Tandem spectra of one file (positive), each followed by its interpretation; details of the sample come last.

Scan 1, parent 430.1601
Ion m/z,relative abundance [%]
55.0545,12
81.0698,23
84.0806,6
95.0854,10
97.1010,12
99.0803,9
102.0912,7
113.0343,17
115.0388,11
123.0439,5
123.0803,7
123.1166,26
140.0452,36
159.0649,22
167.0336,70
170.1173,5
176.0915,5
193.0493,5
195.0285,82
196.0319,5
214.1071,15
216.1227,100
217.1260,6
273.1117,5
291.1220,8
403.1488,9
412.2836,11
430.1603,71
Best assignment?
Formula candidates: C21H24N3O7+ (score 0.76, explains 94%). Top candidate: [M+H]+ of C21H23N3O7. Under C21H24N3O7+: fragment formulas: 403.1488 C20H23N2O7+, 291.1220 C16H19O5+, 273.1117 C16H17O4+, 216.1227 C10H18NO4+, 214.1071 C10H16NO4+, 195.0285 C9H7O5+, 193.0493 C10H9O4+, 176.0915 C7H14NO4+, 170.1173 C9H16NO2+, 167.0336 C8H7O4+, 159.0649 C7H11O4+, 140.0452 C5H6N3O2+, 123.1166 C9H15+, 123.0803 C8H11O+, 123.0439 C7H7O2+, 115.0388 C5H7O3+, 113.0343 C4H5N2O2+, 102.0912 C5H12NO+, 99.0803 C6H11O+, 97.1010 C7H13+, 95.0854 C7H11+, 84.0806 C5H10N+, 81.0698 C6H9+, 55.0545 C4H7+. It comes off at 3.5 min.

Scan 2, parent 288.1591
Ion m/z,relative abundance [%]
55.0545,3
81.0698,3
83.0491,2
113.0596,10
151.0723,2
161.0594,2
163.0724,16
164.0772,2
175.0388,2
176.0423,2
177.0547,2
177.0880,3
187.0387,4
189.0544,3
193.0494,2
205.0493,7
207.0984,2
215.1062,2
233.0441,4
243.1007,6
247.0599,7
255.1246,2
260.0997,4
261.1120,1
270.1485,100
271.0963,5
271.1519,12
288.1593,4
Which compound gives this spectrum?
C17H22NO3+; most likely C17H21NO3 as [M+H]+. No structure assigned. Estimated probability 0.88. It comes off at 3.3 min.
Peak assignments: 113.0596 = C6H9O2+; 187.0387 = C11H7O3+; 243.1007 = C15H15O3+ (loss of C2H7N); 270.1485 = C17H20NO2+ (loss of H2O); 288.1593 = precursor

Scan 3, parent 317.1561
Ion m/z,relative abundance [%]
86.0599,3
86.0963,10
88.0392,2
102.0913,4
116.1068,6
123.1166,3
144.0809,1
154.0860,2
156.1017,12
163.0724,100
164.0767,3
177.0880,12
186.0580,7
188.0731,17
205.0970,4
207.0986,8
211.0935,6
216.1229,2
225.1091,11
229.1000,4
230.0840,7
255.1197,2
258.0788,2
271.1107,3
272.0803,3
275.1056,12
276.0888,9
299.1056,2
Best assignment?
Low-mass fragments fit 116.1068 C6H14NO+, 86.0963 C5H12N+. It comes off at 2.9 min.

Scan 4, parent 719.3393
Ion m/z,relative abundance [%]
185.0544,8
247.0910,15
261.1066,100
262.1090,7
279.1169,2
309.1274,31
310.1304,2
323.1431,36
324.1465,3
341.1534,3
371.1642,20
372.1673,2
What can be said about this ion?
Ion formula probably C24H48N12NaO12+. Another ion of the same compound would help confirm this. Estimated probability 0.76. It comes off at 3.0 min.
Peak assignments: 185.0544 = C6H6N6Na+; 247.0910 = C8H12N6NaO2+; 261.1066 = C9H14N6NaO2+; 371.1642 = C12H24N6NaO6+

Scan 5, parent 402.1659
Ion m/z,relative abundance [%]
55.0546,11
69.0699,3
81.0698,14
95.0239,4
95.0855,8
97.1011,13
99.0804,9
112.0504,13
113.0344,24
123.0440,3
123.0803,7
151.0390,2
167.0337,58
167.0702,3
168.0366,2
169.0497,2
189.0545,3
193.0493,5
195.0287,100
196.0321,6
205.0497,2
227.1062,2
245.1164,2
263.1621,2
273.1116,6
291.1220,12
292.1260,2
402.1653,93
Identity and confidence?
Low-mass fragments fit 123.0803 C8H11O+, 113.0344 C4H5N2O2+, 112.0504 C4H6N3O+, 99.0804 C6H11O+, 97.1011 C7H13+, 95.0855 C7H11+, 81.0698 C6H9+, 55.0546 C4H7+. Formula candidates: C20H24N3O6+ (score 0.28, explains 96%). It comes off at 3.3 min.

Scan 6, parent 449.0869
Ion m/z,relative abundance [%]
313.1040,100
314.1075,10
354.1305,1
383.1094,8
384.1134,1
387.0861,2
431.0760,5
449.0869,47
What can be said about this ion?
[M+Na]+ of C19H22O9S; best candidate, uncertain: Cyclosulfoxicurvularin, CC1CCCC2C(C(=O)c3c(O)cc(O)cc3CC(=O)O1)C(O)(C(=O)O)C[S+]2[O-]. Estimated probability 0.68. It comes off at 2.9 min.
Ranked candidates for C19H22O9S [M+Na]+: Cyclosulfoxicurvularin, CC1CCCC2C(C(=O)c3c(O)cc(O)cc3CC(=O)O1)C(O)(C(=O)O)C[S+]2[O-] 68%; CC1CCCC(S(=O)CC(=O)C(=O)O)CC(=O)c2c(O)cc(O)cc2CC(=O)O1 (in silico) 3%; something else 29%
Peak assignments: 313.1040 = C16H18NaO5+; 383.1094 = C19H20NaO7+ (loss of H2O2S); 431.0760 = C19H20NaO8S+ (loss of H2O); 449.0869 = precursor

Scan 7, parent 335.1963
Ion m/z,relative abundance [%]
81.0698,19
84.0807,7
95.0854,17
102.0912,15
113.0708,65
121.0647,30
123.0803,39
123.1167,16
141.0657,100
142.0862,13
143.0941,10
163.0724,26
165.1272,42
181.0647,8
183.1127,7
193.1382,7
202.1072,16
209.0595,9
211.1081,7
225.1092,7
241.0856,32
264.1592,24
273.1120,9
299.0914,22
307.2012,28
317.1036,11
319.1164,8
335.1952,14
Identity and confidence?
Ion formula C18H27N2O4+; adduct and structure open. This scan alone may not settle the call. Estimated probability 0.91. It comes off at 3.2 min.
Peak assignments: 81.0698 = C6H9+; 84.0807 = C5H10N+; 95.0854 = C7H11+; 102.0912 = C5H12NO+; 113.0708 = C5H9N2O+; 121.0647 = C8H9O+; 123.0803 = C8H11O+; 123.1167 = C9H15+; 141.0657 = C6H9N2O2+; 142.0862 = C7H12NO2+; 165.1272 = C11H17O+; 181.0647 = C13H9O+; 183.1127 = C9H15N2O2+; 202.1072 = C9H16NO4+; 211.1081 = C10H15N2O3+; 264.1592 = C15H22NO3+ (loss of C3H5NO); 307.2012 = C17H27N2O3+ (loss of CO); 335.1952 = precursor

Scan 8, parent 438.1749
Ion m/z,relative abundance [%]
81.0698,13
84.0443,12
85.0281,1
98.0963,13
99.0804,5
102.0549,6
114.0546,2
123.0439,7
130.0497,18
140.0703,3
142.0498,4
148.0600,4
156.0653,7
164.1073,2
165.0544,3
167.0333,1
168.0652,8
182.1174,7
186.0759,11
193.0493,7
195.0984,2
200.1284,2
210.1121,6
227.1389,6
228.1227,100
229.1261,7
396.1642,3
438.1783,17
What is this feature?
Ion formula probably C21H28NO9+. Estimated probability 0.69. It comes off at 2.8 min.
Ranked candidates for C21H27NO9 [M+H]+: CC1CCCC(NC(CCC(=O)O)C(=O)O)CC(=O)c2c(O)cc(O)cc2CC(=O)O1 (in silico) 12%; something else 88%
Peak assignments: 81.0698 = C6H9+; 84.0443 = C4H6NO+; 98.0963 = C6H12N+; 99.0804 = C6H11O+; 102.0549 = C4H8NO2+; 123.0439 = C7H7O2+; 130.0497 = C5H8NO3+; 142.0498 = C6H8NO3+; 148.0600 = C5H10NO4+; 156.0653 = C7H10NO3+; 168.0652 = C8H10NO3+; 182.1174 = C10H16NO2+; 186.0759 = C8H12NO4+; 193.0493 = C10H9O4+; 210.1121 = C11H16NO3+; 228.1227 = C11H18NO4+; 438.1783 = precursor

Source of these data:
Organism or sample type: Alternaria
MS platform: Q Exactive
Preparation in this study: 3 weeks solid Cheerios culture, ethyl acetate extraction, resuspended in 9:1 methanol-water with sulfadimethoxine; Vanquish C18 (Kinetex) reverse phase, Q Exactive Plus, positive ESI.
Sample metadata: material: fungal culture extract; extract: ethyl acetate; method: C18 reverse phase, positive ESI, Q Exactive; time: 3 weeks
Data set: Chemical and Genetic Fungal Diversity
